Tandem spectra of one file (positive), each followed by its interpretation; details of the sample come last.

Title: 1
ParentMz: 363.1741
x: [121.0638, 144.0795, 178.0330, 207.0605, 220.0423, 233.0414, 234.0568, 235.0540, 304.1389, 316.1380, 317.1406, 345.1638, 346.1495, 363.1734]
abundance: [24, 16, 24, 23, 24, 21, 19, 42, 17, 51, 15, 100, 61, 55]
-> Precursor loses H2O to 345.1638. No formula scored well. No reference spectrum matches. RT 4.6 min.

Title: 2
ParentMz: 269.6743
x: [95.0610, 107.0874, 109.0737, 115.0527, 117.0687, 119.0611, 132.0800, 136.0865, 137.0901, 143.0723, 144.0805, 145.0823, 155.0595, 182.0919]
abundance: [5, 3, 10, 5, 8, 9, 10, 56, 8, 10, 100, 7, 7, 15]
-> No formula scored well. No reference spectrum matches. RT 4.6 min.

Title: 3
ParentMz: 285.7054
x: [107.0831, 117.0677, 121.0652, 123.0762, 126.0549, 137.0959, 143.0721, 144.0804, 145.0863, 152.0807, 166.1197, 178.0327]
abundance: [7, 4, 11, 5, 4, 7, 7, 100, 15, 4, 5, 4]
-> No formula scored well. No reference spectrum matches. RT 4.7 min.

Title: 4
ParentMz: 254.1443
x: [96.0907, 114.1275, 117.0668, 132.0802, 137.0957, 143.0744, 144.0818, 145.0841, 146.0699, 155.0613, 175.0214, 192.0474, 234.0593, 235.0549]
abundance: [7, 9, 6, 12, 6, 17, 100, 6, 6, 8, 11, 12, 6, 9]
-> No formula scored well. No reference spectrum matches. RT 4.7 min.

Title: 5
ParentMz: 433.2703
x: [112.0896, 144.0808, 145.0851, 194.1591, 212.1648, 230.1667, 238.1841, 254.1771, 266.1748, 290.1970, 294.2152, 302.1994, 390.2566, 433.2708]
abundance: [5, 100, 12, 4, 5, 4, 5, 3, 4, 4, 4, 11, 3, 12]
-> Ion formula probably C24H37N2O5+. Another ion of the same compound would help confirm this. (p = 0.57). RT 4.8 min.
Fragment ions: 212.1648 C12H22NO2+; 302.1994 C18H26N2O2+•; 433.2708 C24H37N2O5+ (precursor)

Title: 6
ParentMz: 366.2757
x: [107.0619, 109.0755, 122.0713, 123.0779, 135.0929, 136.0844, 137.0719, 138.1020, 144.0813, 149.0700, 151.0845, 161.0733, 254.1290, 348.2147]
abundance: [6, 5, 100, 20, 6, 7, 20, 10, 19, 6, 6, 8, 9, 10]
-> Ion formula probably C20H36N3O3+. Another ion of the same compound would help confirm this. (p = 0.55). RT 4.9 min.
Fragment ions: 109.0755 C6H9N2+; 122.0713 C6H8N3+; 137.0719 C7H9N2O+; 138.1020 C7H12N3+

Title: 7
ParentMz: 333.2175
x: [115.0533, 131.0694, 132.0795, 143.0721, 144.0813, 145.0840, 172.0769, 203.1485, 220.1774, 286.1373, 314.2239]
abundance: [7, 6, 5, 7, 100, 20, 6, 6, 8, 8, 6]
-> Ion formula probably C19H29N2O3+. (p = 0.50). RT 5.0 min.
Fragment ions: 115.0533 C9H7+; 131.0694 C6H11O3+

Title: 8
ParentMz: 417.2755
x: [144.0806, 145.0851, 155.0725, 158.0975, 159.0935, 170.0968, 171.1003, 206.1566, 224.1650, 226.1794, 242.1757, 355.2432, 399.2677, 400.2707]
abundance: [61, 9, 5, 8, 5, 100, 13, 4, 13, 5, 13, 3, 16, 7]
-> Ion formula probably C24H37N2O4+. (p = 0.76). RT 5.0 min.
Fragment ions: 170.0968 C12H12N+; 224.1650 C13H22NO2+; 226.1794 C13H24NO2+; 242.1757 C13H24NO3+

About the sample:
MS platform: maXis
Study design: Crude synthetic mixtures of N-acyl amides, made with fatty acids of different chain lengths and unsaturation, were analysed by LC-MS/MS. The spectra serve as reference standards for reverse metabolomics searches of public datasets. There is no biological comparison.
Run details: method: LC-MS/MS positive mode, maXis Q-ToF; material: synthetic N-acyl amide mixture from C20:2 fatty acid; run type: standard
Data set: Synthetic mixtures of acyl amides
Tags: acyl amides, lipid
